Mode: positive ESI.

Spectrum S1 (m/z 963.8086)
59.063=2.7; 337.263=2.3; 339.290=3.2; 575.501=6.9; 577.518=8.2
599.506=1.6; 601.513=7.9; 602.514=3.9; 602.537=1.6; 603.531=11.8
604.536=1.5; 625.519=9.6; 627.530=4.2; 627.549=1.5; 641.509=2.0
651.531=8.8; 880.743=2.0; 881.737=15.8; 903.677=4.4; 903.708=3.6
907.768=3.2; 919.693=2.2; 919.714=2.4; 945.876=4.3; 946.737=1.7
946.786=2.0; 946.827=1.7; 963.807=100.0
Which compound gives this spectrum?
Ion formula probably C61H107N2O6+. This ion alone may not settle the call. Retention time: 624 s.
Peak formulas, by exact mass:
  m/z 337.263 C23H33N2+
  m/z 339.290 C21H39O3+
  m/z 599.506 C39H67O4+
  m/z 602.537 C35H72NO6+
  m/z 641.509 C41H69O5+
  m/z 880.743 C56H98NO6+ (loss of C5H9N)
  m/z 946.786 C61H104NO6+ (loss of NH3)
  m/z 963.807 C61H107N2O6+ (precursor)

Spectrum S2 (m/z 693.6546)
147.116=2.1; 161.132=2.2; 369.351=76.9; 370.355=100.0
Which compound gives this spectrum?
Ion formula probably C48H85O2+. Retention time: 650 s.

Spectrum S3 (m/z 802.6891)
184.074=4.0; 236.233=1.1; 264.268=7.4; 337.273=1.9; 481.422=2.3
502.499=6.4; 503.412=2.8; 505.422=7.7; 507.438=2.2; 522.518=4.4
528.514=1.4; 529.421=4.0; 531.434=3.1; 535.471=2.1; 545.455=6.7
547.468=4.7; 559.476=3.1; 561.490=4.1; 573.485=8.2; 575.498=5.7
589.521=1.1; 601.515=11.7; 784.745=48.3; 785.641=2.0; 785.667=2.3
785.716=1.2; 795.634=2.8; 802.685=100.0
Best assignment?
Ion formula probably C50H92NO6+. Retention time: 582 s.

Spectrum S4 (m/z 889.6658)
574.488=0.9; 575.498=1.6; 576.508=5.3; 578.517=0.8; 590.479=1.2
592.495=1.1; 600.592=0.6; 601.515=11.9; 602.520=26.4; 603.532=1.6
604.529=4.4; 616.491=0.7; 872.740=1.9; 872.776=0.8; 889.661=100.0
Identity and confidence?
Ion formula probably C55H94KO6+. Retention time: 595 s.
Peak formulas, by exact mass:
  m/z 603.532 C39H71O4+
  m/z 889.661 C55H94KO6+ (precursor)

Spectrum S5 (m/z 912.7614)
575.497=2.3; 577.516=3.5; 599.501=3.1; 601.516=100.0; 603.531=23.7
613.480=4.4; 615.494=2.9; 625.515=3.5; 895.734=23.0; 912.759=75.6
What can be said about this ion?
Ion formula probably C57H102NO7+. Retention time: 593 s.
Peak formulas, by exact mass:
  m/z 601.516 C39H69O4+
  m/z 603.531 C39H71O4+
  m/z 613.480 C39H65O5+
  m/z 895.734 C57H99O7+ (loss of NH3)
  m/z 912.759 C57H102NO7+ (precursor)

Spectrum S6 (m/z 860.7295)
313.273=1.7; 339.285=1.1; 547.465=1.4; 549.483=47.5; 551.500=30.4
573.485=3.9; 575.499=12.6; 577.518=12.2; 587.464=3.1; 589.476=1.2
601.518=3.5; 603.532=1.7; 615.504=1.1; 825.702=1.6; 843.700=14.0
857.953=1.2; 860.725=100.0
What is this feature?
Ion C53H98NO7+, likely [M+NH4]+ of C53H94O7; structure open. Retention time: 587 s.
Peak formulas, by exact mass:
  m/z 551.500 C35H67O4+
  m/z 573.485 C37H65O4+
  m/z 575.499 C37H67O4+
  m/z 577.518 C37H69O4+
  m/z 587.464 C37H63O5+
  m/z 601.518 C39H69O4+
  m/z 843.700 C53H95O7+ (loss of NH3)
  m/z 860.725 C53H98NO7+ (precursor)

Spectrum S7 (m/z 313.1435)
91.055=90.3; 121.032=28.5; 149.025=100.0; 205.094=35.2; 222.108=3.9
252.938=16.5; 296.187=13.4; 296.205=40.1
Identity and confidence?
The ion is C19H21O4+. A better scan would help confirm this. Retention time: 584 s.

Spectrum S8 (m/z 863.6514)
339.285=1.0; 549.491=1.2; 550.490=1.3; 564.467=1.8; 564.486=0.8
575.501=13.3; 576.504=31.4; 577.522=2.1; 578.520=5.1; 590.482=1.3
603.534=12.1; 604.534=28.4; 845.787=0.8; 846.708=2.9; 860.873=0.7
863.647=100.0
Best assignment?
Ion formula probably C53H92KO6+. Retention time: 592 s.
Peak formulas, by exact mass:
  m/z 575.501 C37H67O4+
  m/z 577.522 C37H69O4+
  m/z 603.534 C39H71O4+
  m/z 863.647 C53H92KO6+ (precursor)

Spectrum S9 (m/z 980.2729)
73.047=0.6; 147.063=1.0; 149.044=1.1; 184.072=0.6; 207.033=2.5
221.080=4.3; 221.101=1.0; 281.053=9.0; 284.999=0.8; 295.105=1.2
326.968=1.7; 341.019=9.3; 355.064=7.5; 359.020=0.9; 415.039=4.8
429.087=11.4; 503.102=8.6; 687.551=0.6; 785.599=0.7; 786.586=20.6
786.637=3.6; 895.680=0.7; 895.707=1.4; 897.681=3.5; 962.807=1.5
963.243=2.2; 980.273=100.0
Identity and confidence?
Likely siloxane background ion. A better scan would help confirm this. Retention time: 583 s.

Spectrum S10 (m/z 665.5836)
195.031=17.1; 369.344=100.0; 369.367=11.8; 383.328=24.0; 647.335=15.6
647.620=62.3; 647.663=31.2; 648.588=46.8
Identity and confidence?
Ion formula probably C45H77O3+. Retention time: 584 s.

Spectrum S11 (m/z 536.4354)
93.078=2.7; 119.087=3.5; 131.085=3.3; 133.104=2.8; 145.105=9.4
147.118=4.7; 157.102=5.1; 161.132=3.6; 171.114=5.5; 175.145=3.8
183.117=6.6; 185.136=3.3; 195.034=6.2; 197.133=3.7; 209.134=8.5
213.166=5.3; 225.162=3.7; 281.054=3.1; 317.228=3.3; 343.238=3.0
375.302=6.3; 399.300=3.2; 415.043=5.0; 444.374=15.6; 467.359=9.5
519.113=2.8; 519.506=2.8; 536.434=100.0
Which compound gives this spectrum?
By mass alone: 161.132 C12H17+, 157.102 C12H13+, 131.085 C10H11+. Retention time: 581 s.

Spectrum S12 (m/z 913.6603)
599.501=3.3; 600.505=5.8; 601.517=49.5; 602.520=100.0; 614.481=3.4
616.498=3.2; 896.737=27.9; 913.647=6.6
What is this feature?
Ion formula probably C57H94KO6+. Retention time: 588 s.
Peak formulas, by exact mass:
  m/z 601.517 C39H69O4+

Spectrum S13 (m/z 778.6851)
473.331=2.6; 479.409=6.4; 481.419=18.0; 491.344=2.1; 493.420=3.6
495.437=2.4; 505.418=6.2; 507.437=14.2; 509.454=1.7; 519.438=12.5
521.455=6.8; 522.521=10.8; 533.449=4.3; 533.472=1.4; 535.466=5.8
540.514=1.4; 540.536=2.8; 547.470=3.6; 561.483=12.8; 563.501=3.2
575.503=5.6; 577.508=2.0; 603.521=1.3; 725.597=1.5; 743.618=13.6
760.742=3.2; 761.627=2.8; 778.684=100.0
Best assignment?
The ion is C48H92NO6+. Class: Glycerolipids. Retention time: 587 s.
Peak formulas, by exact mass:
  m/z 479.409 C30H55O4+
  m/z 495.437 C31H59O4+
  m/z 507.437 C32H59O4+
  m/z 509.454 C32H61O4+
  m/z 519.438 C33H59O4+
  m/z 521.455 C33H61O4+
  m/z 522.521 C34H68NO2+
  m/z 540.536 C34H70NO3+
  m/z 547.470 C35H63O4+
  m/z 561.483 C36H65O4+
  m/z 563.501 C36H67O4+
  m/z 575.503 C37H67O4+
  m/z 778.684 C48H92NO6+ (precursor)

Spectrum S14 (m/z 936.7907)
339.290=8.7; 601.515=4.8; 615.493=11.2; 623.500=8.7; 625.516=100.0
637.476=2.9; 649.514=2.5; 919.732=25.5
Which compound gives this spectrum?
Ion C60H106NO6+, likely [M+NH4]+ of C60H102O6; structure open. Retention time: 588 s.
Peak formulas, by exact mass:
  m/z 339.290 C21H39O3+
  m/z 601.515 C39H69O4+
  m/z 615.493 C39H67O5+
  m/z 623.500 C41H67O4+
  m/z 625.516 C41H69O4+

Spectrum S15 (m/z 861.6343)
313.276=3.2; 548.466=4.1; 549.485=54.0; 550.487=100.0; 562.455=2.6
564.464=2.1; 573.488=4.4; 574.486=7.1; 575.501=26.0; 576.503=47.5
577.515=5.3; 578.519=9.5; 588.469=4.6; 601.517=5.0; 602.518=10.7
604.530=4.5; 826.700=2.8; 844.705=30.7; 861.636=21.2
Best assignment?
Ion formula probably C53H90KO6+. Retention time: 583 s.
Peak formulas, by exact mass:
  m/z 549.485 C35H65O4+
  m/z 573.488 C37H65O4+
  m/z 575.501 C37H67O4+
  m/z 601.517 C39H69O4+
  m/z 861.636 C53H90KO6+ (precursor)

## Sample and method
Organism or sample type: Homo sapiens
Sample metadata: treatment: before aromatase inhibitor therapy; time: baseline; material: serum; method: positive mode; clinical group: stopped therapy within 6 months due to arthralgia
Dataset: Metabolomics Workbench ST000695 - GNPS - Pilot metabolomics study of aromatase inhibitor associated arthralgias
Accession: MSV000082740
